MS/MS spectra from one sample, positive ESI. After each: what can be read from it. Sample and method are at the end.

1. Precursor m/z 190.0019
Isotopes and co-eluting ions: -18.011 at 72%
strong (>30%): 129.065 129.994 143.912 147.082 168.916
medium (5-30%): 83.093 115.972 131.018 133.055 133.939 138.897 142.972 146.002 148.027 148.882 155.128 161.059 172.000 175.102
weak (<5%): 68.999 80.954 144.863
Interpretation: Losses from the precursor: C4H8 to 133.939. No confident formula. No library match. tR 10.2 min. CE 35.

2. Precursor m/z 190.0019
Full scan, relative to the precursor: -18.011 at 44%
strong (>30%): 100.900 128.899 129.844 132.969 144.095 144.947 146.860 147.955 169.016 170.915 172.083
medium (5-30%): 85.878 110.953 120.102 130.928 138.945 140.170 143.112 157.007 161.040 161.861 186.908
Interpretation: Likely inorganic or metal-containing ion. Confidence 0.65. tR 10.1 min. CE 35.

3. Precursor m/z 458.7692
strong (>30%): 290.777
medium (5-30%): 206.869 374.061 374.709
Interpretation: Likely inorganic or metal-containing ion. Confidence 0.80. tR 10.7 min. CE 35.

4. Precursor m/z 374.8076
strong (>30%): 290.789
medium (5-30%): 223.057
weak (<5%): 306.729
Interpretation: Likely inorganic or metal-containing ion. Confidence 0.65. tR 10.6 min. CE 35.

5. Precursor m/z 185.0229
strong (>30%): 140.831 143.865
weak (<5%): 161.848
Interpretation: Likely inorganic or metal-containing ion. Confidence 0.65. The spectrum may be mixed. tR 10.2 min. CE 35.

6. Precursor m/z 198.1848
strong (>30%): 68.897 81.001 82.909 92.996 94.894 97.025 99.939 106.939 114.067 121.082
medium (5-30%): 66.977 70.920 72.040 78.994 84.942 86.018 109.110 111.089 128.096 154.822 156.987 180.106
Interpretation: Best ion formula, uncertain: C12H24NO+. A better scan would help confirm this. Much of the strong signal is not assigned to this ion. tR 10.5 min. CE 35.

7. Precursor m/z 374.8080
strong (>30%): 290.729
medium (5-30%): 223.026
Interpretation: Likely inorganic or metal-containing ion. Confidence 0.65. tR 10.6 min. CE 35.

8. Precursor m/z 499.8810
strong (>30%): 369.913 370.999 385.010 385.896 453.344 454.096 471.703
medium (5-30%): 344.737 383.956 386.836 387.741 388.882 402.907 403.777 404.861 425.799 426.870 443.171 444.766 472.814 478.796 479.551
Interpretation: Likely inorganic or metal-containing ion. Confidence 0.65. tR 10.1 min. CE 35.

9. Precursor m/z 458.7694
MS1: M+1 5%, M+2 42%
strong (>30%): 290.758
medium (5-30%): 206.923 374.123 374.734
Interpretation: Likely inorganic or metal-containing ion. Confidence 0.65. tR 10.7 min. CE 35.

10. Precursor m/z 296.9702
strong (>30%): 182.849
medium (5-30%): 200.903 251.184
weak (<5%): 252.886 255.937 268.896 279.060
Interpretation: Likely inorganic or metal-containing ion. Confidence 0.65. tR 10.1 min. CE 35.

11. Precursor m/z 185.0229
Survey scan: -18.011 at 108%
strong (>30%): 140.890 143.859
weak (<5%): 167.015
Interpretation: Likely inorganic or metal-containing ion. Confidence 0.65. tR 10.2 min. CE 35.

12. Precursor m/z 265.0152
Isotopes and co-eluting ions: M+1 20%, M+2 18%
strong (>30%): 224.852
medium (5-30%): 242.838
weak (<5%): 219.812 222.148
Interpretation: Likely inorganic or metal-containing ion. Confidence 0.65. tR 10.2 min. CE 35.

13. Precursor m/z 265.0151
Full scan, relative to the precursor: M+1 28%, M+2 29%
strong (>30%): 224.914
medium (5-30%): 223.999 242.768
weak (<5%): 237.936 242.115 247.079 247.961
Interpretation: Likely inorganic or metal-containing ion. Confidence 0.65. tR 10.2 min. CE 35.

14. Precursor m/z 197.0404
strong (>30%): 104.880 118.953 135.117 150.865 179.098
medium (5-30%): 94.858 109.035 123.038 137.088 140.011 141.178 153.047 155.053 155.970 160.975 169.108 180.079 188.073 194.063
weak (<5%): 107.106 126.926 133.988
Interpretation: No confident formula. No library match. tR 10.3 min. CE 35.

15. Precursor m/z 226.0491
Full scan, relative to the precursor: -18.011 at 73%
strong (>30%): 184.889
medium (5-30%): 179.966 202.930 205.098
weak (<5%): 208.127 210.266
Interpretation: Likely inorganic or metal-containing ion. Confidence 0.65. tR 10.3 min. CE 35.

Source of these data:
Listed for the study as a whole: Petroselinum crispum, blank sample
Mass spectrometer: LTQ-FT (Thermo Fisher Scientific)
This injection: organism: Petroselinum crispum; treatment: greenhouse grown, 34S labeled; tissue: shoot
Study: LC-MS analysis of parsley
